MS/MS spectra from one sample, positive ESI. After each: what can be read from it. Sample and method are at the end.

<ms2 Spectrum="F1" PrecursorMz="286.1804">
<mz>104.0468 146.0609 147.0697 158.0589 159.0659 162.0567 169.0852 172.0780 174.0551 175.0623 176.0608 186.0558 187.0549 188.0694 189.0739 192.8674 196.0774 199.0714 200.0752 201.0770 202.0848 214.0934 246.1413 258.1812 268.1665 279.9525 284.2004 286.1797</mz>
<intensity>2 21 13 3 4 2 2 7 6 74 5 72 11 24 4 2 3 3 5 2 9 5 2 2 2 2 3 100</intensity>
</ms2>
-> Likely calcium adduct ion: CaC15H29NNa+. Estimated probability 0.79. Eluted at 5.1 min.

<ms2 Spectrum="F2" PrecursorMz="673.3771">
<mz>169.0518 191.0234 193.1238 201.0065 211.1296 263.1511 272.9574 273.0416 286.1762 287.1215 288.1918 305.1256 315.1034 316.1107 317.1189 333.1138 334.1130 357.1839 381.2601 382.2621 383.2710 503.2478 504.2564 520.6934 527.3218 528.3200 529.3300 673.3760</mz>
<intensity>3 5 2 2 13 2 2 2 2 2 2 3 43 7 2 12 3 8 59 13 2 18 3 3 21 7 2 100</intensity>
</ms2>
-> Tentatively Rha-Rha-C10-C10, CCCCCCCC(CC(=O)O)OC(=O)CC(CCCCCCC)OC1OC(C)C(O)C(O)C1OC1OC(C)C(O)C(O)C1O or a related isomer (C32H58O13, [M+Na]+). Likely class: Fatty Acyls. Estimated probability 0.65. Eluted at 4.9 min.
Possible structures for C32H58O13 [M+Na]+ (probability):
- 0.65 Rha-Rha-C10-C10, CCCCCCCC(CC(=O)O)OC(=O)CC(CCCCCCC)OC1OC(C)C(O)C(O)C1OC1OC(C)C(O)C(O)C1O
- 0.06 CCCCCCCC(CC(=O)O)OC(=O)CC(CCCCCCC)OC1OC(C)C(O)C(OC2OC(C)C(O)C(O)C2O)C1O
- 0.05 CCCCCCCC(CC(=O)O)OC(=O)CC(CCCCCCC)OC1(OC2OC(C)C(O)C(O)C2O)COC(C)C(O)C1O
- 0.04 CCCCCC(C)C(CC(=O)O)OC(=O)CC(OC1OC(C)C(O)C(O)C1OC1OC(C)C(O)C(O)C1O)C(C)CCCCC
- 0.20 not listed
Peaks:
- 673.3760 C32H58NaO13+ precursor
- 305.1256 C13H21O8+
- 211.1296 C10H20NaO3+

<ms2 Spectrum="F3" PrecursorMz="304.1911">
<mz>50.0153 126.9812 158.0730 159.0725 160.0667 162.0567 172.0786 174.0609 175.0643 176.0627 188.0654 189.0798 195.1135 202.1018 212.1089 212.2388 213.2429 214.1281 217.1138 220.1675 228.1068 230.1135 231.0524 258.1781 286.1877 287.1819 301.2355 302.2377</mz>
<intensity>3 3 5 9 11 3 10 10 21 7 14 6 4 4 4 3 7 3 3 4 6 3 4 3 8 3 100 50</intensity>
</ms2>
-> Tentative composition C18H26NO3+. Some main peaks are unassigned, so the spectrum may be mixed. Eluted at 5.2 min.

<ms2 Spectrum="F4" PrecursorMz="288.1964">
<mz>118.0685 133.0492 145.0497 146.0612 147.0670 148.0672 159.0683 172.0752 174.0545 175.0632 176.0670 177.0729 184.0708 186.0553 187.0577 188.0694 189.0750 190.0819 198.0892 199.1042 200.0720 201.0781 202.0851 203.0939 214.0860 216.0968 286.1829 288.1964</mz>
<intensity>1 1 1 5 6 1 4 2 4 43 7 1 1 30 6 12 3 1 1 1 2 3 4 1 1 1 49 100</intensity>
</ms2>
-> Composition C18H26NO2+; not identified further. Eluted at 4.9 min.

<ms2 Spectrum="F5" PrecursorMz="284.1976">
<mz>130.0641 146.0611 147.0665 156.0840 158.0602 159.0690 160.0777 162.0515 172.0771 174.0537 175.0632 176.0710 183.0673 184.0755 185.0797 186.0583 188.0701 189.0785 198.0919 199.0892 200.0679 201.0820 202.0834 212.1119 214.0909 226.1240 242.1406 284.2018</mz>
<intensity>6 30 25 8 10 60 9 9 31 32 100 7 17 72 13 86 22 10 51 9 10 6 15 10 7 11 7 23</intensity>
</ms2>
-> Likely calcium adduct ion: CaC13H30N3O+. Estimated probability 0.91. Eluted at 4.6 min.

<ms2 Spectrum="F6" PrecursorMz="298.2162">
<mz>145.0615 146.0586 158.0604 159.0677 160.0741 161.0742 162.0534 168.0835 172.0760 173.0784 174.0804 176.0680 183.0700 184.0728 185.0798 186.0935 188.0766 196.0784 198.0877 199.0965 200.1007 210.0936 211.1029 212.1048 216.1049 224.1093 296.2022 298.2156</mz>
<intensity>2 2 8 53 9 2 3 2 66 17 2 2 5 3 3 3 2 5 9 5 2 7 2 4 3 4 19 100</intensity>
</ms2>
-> Tentatively CCCCCCCCC=CCc1cc(=O)c2ccccc2[nH]1 or a related isomer (C20H27NO, [M+H]+). Likely class: Quinolines and derivatives. Estimated probability 0.51. Eluted at 4.6 min.
Possible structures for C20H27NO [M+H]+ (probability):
- 0.51 CCCCCCCCC=CCc1cc(=O)c2ccccc2[nH]1
- 0.06 2-[(E)-dec-1-enyl]-1-methylquinolin-4-one, CCCCCCCCC=Cc1cc(=O)c2ccccc2n1C
- 0.04 2-octyl-1-prop-1-enylquinolin-4-one, CC=Cn1c(CCCCCCCC)cc(=O)c2ccccc21
- 0.39 not listed
Peaks:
- 298.2156 C20H28NO+ precursor
- 212.1048 C14H14NO+ (loss of C6H14)
- 172.0760 C11H10NO+ (loss of C9H18)
- 160.0741 C10H10NO+ (loss of C10H18)
- 158.0604 C10H8NO+ (loss of C10H20)

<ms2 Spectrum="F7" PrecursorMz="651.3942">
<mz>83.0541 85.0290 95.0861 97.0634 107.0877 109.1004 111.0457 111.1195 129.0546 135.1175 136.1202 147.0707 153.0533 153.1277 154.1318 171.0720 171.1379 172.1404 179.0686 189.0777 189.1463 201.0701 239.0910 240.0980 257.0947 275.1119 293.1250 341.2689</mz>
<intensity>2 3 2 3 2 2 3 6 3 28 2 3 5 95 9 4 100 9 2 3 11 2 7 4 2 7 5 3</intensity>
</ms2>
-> Tentatively Rha-Rha-C10-C10, CCCCCCCC(CC(=O)O)OC(=O)CC(CCCCCCC)OC1OC(C)C(O)C(O)C1OC1OC(C)C(O)C(O)C1O or a related isomer (C32H58O13, [M+H]+). Likely class: Fatty Acyls. Estimated probability 0.61. Eluted at 4.9 min.
Possible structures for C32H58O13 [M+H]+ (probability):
- 0.61 Rha-Rha-C10-C10, CCCCCCCC(CC(=O)O)OC(=O)CC(CCCCCCC)OC1OC(C)C(O)C(O)C1OC1OC(C)C(O)C(O)C1O
- 0.12 CCCCCCCC(CC(=O)O)OC(=O)CC(CCCCCCC)OC1OC(C)C(O)C(OC2OC(C)C(O)C(O)C2O)C1O
- 0.27 not listed
Peaks:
- 293.1250 C12H21O8+
- 275.1119 C12H19O7+
- 239.0910 C12H15O5+
- 189.1463 C10H21O3+
- 171.1379 C10H19O2+
- 153.1277 C10H17O+
- 153.0533 C8H9O3+
- 135.1175 C10H15+

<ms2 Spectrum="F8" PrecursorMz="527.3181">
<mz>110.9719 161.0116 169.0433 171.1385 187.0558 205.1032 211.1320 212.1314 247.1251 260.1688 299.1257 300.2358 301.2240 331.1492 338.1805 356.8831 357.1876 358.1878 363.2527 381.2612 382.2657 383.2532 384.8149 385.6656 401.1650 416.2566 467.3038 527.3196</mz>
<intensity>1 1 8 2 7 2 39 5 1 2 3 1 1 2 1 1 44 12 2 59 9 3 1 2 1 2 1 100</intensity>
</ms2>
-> [M+Na]+ of C26H48O9; probably Rha-C10-C10, CCCCCCCC(CC(=O)O)OC(=O)CC(CCCCCCC)OC1OC(C)C(O)C(O)C1O or a near isomer. Likely class: Fatty Acyls. Estimated probability 0.79. Eluted at 5.2 min.
Possible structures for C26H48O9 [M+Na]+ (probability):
- 0.79 Rha-C10-C10, CCCCCCCC(CC(=O)O)OC(=O)CC(CCCCCCC)OC1OC(C)C(O)C(O)C1O
- 0.21 not listed
Peaks:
- 527.3196 C26H48NaO9+ precursor
- 381.2612 C20H38NaO5+ (loss of C6H10O4)

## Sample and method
Source: Pseudomonas aeruginosa
Acquired on: microTOF LC
This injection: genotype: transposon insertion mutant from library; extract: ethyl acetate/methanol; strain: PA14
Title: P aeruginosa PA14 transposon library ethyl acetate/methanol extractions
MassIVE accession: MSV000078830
